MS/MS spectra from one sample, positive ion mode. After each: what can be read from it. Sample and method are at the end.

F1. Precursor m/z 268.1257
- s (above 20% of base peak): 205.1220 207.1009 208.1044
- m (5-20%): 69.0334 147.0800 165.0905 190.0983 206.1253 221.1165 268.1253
Low-mass fragments fit 69.0334 C4H5O+. Retention time: 257 s.

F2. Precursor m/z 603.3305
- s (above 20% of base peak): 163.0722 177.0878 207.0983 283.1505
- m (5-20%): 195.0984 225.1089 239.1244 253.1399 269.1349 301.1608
Not annotated. Retention time: 260 s.

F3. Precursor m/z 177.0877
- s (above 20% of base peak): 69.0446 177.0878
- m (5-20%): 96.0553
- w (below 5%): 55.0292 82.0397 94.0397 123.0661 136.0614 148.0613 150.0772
Ion C7H9N6+, likely [M+H]+ of C7H8N6; structure open. Retention time: 261 s.
Fragment ions: 177.0878: C7H9N6+ precursor; 150.0772: C6H8N5+; 148.0613: C6H6N5+; 136.0614: C5H6N5+; 123.0661: C5H7N4+; 96.0553: C4H6N3+; 94.0397: C4H4N3+; 82.0397: C3H4N3+; 69.0446: C3H5N2+; 55.0292: C2H3N2+

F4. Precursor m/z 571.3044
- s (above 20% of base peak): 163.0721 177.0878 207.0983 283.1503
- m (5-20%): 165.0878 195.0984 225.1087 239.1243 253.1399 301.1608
Candidate ion formulas, none certain: C31H48NaO6S+ (score 0.08, explains 94%). Retention time: 260 s.

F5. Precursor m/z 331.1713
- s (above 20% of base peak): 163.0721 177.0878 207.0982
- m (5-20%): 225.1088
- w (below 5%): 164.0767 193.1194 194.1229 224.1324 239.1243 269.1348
Ion formula probably C12H23N6O5+. Retention time: 262 s.
Fragment ions: 269.1348: C10H17N6O3+; 239.1243: C9H15N6O2+; 225.1088: C8H13N6O2+; 177.0878: C7H9N6+; 163.0721: C6H7N6+
Structure candidates, most likely first: COCN(COC)c1nc(NC=O)nc(N(COC)COC)n1 as [M+H]+ 0.08; COCN(CO)c1nc(N(CO)COC)nc(N(CO)COC)n1 as [M+H-H2O]+ 0.06; COCN(CO)c1nc(N(CO)CO)nc(N(COC)COC)n1 as [M+H-H2O]+ 0.03; not listed 0.83

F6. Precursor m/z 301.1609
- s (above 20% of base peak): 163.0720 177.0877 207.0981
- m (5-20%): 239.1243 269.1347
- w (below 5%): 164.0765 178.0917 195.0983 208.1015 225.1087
Ion C11H21N6O4+, likely [M+H]+ of C11H20N6O4; structure open. Retention time: 262 s.
Fragment ions: 269.1347: C10H17N6O3+; 239.1243: C9H15N6O2+; 207.0981: C8H11N6O+; 163.0720: C6H7N6+
Structure candidates, most likely first: COCNc1nc(N(CO)COC)nc(N(CO)COC)n1 as [M+H-H2O]+ 0.18; COCNc1nc(NC(C)=O)nc(N(COC)COC)n1 as [M+H]+ 0.07; COCN(CO)c1nc(NCO)nc(N(COC)COC)n1 as [M+H-H2O]+ 0.06; COCNc1nc(N(C)COC)nc(N(C=O)COC)n1 as [M+H]+ 0.04; not listed 0.65

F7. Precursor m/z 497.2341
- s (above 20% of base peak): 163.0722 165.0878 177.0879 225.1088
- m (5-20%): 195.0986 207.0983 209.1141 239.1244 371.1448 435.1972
Ion formula probably C23H38NaO10+. This ion alone may not settle the call. Retention time: 259 s.
Fragment ions: 435.1972: C21H32NaO8+; 239.1244: C11H20NaO4+; 225.1088: C10H18NaO4+; 209.1141: C10H18NaO3+; 207.0983: C10H16NaO3+; 195.0986: C9H16NaO3+; 177.0879: C9H14NaO2+; 165.0878: C8H14NaO2+; 163.0722: C8H12NaO2+

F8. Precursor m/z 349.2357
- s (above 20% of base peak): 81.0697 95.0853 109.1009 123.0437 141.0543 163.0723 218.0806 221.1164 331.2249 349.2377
Ion C21H33O4+, likely [M+H]+ of C21H32O4; structure open. Retention time: 256 s.
Fragment ions: 349.2377: C21H33O4+ precursor; 331.2249: C21H31O3+; 221.1164: C13H17O3+; 141.0543: C7H9O3+; 123.0437: C7H7O2+; 109.1009: C8H13+; 95.0853: C7H11+; 81.0697: C6H9+

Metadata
Species: Alternaria
Mass spectrometer: Q Exactive
Material: fungal culture extract
Time: 3 weeks
Extract: ethyl acetate
Method: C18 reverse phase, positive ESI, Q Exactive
Dataset: Chemical and Genetic Fungal Diversity
